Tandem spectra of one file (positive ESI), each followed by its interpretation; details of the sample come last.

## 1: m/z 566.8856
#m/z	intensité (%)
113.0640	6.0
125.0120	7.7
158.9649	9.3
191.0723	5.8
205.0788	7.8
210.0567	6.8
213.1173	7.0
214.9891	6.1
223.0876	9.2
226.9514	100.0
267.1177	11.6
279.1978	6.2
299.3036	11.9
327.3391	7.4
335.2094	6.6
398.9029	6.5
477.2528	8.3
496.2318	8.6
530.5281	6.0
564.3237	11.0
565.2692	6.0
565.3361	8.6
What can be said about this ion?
Likely inorganic or metal-containing ion. This scan alone may not settle the call. (p = 0.69). RT = 12.3 min

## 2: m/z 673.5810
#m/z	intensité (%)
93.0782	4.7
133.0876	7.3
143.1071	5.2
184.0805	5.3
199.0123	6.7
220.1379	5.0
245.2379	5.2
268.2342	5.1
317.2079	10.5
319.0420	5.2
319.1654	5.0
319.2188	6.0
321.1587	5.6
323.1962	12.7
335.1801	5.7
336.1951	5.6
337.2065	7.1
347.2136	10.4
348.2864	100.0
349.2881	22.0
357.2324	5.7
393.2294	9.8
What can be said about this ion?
Ion formula C40H78N2NaO4+; adduct and structure open. This scan alone may not settle the call. RT = 7.9 min

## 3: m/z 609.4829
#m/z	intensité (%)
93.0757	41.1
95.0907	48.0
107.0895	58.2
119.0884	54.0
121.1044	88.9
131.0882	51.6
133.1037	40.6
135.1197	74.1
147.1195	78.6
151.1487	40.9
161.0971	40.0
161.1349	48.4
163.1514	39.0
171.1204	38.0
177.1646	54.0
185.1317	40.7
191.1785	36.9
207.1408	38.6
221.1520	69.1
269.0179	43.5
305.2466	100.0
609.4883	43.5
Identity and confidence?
Ion formula probably C40H65O4+. This scan alone may not settle the call. Much of the strong signal is not assigned to this ion. RT = 8.3 min

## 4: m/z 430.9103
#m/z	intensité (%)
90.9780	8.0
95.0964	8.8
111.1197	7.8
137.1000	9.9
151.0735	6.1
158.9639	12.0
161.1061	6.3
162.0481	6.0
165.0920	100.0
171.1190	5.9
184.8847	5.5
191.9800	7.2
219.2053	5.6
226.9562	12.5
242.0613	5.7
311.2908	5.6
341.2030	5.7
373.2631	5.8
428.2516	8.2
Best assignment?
Reads as salt cluster ion (C6O6F9Na4+). This scan alone may not settle the call. (p = 0.83). RT = 9.3 min

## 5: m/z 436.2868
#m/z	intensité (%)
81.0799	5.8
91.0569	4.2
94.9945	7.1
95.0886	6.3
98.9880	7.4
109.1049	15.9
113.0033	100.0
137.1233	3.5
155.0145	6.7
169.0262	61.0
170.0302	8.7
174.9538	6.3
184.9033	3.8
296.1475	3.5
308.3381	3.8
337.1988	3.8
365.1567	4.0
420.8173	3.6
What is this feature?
Ion formula probably C25H42NO3S+. This scan alone may not settle the call. Much of the strong signal is not assigned to this ion. RT = 8.1 min

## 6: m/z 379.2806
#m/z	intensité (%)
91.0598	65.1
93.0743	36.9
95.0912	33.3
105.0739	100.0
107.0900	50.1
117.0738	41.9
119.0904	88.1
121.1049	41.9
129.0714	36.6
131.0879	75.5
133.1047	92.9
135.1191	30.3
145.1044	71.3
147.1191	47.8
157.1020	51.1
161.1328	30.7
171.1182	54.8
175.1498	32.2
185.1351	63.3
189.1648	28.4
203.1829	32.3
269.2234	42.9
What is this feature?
Ion formula probably C23H39O4+. Another ion of the same compound would help confirm this. Much of the strong signal is not assigned to this ion. RT = 7.8 min

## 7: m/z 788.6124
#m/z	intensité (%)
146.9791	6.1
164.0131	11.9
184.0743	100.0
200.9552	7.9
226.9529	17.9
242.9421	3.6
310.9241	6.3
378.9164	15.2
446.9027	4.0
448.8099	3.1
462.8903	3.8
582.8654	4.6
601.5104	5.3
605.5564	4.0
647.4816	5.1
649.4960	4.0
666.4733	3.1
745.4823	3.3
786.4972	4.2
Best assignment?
Tentatively the lipid PC 36:1 (C44H86NO8P, [M+H]+). This scan alone may not settle the call. (p = 0.69). RT = 13.2 min.
Peak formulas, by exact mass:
- m/z 184.0743 C5H15NO4P+

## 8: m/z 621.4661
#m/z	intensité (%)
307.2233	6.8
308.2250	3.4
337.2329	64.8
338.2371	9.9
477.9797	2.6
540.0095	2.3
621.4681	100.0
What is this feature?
Ion formula probably C35H66NaO7+. This scan alone may not settle the call. RT = 8.5 min

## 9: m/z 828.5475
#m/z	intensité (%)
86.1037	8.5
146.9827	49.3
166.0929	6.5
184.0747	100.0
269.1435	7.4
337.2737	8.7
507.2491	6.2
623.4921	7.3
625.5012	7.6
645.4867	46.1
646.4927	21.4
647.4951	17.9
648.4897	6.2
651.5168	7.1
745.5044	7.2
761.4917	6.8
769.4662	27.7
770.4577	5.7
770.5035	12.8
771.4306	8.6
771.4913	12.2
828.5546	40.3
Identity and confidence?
Probably PC 40:9, C48H78NO8P, as [M+H]+. (p = 0.79). RT = 13.2 min.
Peak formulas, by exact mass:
- m/z 184.0747 C5H15NO4P+
- m/z 337.2737 C21H37O3+
- m/z 625.5012 C44H65O2+
- m/z 651.5168 C46H67O2+ (C2H12NO6P lost)
- m/z 761.4917 C47H70O6P+ (CH9NO2 lost)
- m/z 828.5546 C48H79NO8P+ precursor

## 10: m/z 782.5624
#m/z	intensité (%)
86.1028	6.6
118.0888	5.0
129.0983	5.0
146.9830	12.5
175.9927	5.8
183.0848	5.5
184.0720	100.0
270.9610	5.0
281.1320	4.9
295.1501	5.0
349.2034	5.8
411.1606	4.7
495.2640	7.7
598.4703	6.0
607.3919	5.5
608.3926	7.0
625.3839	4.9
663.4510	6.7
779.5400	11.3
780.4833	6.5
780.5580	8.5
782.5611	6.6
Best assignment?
Ion formula probably C44H81NO8P+. RT = 12.1 min

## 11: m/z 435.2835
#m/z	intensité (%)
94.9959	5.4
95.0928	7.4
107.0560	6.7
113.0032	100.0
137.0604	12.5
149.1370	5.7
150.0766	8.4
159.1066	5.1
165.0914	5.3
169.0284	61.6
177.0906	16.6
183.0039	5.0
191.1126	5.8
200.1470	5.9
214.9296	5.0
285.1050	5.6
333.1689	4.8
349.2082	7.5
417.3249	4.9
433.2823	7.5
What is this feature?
Ion formula C22H44O6P+; adduct and structure open. This scan alone may not settle the call. Much of the strong signal is not assigned to this ion. RT = 8.7 min

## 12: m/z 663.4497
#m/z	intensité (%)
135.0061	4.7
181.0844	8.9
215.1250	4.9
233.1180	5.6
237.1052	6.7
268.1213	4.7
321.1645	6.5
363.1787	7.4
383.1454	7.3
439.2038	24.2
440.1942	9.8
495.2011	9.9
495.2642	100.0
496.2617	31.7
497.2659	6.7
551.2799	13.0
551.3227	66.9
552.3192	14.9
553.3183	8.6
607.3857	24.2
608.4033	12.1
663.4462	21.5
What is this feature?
Ion formula C42H64O4P+; adduct and structure open. This scan alone may not settle the call. RT = 12.0 min

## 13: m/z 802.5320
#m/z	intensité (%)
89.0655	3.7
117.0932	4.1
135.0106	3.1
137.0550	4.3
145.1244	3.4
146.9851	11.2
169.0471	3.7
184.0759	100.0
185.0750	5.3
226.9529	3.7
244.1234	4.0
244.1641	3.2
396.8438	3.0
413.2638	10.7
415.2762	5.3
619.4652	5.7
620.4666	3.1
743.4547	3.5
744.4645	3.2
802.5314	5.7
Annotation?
Probably PC 38:8, C46H76NO8P, as [M+H]+. (p = 0.89). RT = 9.6 min.
Peak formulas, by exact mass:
- m/z 146.9851 C4H4O4P+
- m/z 184.0759 C12H10NO+
- m/z 802.5314 C46H77NO8P+ precursor

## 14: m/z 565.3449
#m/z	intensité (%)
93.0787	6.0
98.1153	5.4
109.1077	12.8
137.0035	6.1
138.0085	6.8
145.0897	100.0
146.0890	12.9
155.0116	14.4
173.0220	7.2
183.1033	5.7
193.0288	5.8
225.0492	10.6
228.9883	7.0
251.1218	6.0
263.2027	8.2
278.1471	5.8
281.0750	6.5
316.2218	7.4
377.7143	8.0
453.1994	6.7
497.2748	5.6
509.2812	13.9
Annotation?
Ion formula probably C28H54O9P+. This scan alone may not settle the call. Much of the strong signal is not assigned to this ion. RT = 8.5 min

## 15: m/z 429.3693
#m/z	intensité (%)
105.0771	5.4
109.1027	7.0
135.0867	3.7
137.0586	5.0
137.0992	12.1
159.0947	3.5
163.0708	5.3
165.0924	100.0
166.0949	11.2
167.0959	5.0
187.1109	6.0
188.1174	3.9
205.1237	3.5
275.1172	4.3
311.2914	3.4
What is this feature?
C29H49O2+; most likely C29H48O2 as [M+H]+. No structure assigned. Likely class: Prenol lipids. This scan alone may not settle the call. (p = 0.72). RT = 9.3 min.
Peak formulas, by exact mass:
- m/z 165.0924 C10H13O2+
Structure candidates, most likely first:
- Cc1c(C)c2c(c(C)c1O)CCC(C)(C=CCC(C)CCCC(C)CCCC(C)C)O2 as [M+H]+ 0.11
- Cc1c(C)c2c(c(C)c1O)CCC(C)(CCCC(C)CCCC(C)CCCC(C)(C)O)O2 as [M+H-H2O]+ 0.06
- 13-hydroxy-alpha-tocopherol, Cc1c(C)c2c(c(C)c1O)CCC(C)(CCCC(C)CCCC(C)CCCC(C)CO)O2 as [M+H-H2O]+ 0.03
- not listed 0.80

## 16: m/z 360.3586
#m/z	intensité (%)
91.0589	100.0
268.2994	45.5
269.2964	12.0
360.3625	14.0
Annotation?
Ion formula C25H46N+; adduct and structure open. This scan alone may not settle the call. Much of the strong signal is not assigned to this ion. RT = 8.7 min

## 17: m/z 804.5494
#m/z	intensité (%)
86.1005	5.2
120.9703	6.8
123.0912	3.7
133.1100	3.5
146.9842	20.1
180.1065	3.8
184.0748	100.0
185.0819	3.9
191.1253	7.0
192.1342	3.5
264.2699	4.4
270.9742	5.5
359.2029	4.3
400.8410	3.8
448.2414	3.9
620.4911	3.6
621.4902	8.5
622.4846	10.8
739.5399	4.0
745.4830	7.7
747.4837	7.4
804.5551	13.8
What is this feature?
Probably PC 38:7, C46H78NO8P, as [M+H]+. (p = 0.87). RT = 10.0 min.
Peak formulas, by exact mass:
- m/z 146.9842 C4H4O4P+
- m/z 184.0748 C5H15NO4P+
- m/z 264.2699 C18H34N+
- m/z 359.2029 C25H27O2+
- m/z 745.4830 C43H70O8P+ (C3H9N lost)
- m/z 804.5551 C46H79NO8P+ precursor

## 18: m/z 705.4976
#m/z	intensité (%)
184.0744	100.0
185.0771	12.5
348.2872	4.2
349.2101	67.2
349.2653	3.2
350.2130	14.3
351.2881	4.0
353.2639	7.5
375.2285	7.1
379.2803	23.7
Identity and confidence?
Ranked ion formulas (unconfirmed): C40H69N2O8+, score 0.25. RT = 8.4 min

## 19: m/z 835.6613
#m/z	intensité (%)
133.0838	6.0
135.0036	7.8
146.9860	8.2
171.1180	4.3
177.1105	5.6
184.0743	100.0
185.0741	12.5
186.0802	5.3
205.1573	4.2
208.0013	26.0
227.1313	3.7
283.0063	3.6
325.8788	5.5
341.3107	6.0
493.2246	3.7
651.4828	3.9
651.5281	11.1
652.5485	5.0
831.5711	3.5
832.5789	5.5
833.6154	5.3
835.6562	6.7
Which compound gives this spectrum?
C49H92N2O6P+; most likely C49H91N2O6P as [M+H]+. No structure assigned. Likely class: Sphingolipids. (p = 0.79). RT = 9.5 min.
Peak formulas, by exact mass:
- m/z 171.1180 C13H15+
- m/z 184.0743 C5H15NO4P+
- m/z 208.0013 C5H7NO6P+

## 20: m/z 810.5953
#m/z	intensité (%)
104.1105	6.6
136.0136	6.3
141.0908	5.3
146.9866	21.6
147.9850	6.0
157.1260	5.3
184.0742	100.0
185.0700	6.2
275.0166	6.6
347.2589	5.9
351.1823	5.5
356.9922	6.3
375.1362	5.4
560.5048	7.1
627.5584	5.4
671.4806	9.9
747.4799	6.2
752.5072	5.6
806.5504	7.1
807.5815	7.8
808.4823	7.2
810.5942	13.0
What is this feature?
C46H85NO8P+; most likely C46H84NO8P as [M+H]+. No structure assigned. (p = 0.79). RT = 10.2 min.
Peak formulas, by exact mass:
- m/z 141.0908 C8H13O2+
- m/z 184.0742 C5H15NO4P+
- m/z 347.2589 C22H35O3+
- m/z 375.1362 C20H24O5P+
- m/z 560.5048 C36H66NO3+
- m/z 810.5942 C46H85NO8P+ precursor

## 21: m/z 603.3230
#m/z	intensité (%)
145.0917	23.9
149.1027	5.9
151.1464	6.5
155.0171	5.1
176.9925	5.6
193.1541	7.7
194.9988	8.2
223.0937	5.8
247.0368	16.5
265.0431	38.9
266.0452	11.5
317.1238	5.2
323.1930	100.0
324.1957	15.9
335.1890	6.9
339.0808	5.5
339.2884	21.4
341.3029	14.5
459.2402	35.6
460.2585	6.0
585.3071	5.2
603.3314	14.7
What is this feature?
Ion formula probably C28H53NaO10P+. This scan alone may not settle the call. RT = 7.9 min

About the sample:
Organism or sample type: Mus musculus
Acquired on: maXis 4G
Treatment: PLT bile acid gavage
Extract: methanol-water (7:3)
Material: caecum
Title: Bile acids gavage experiment
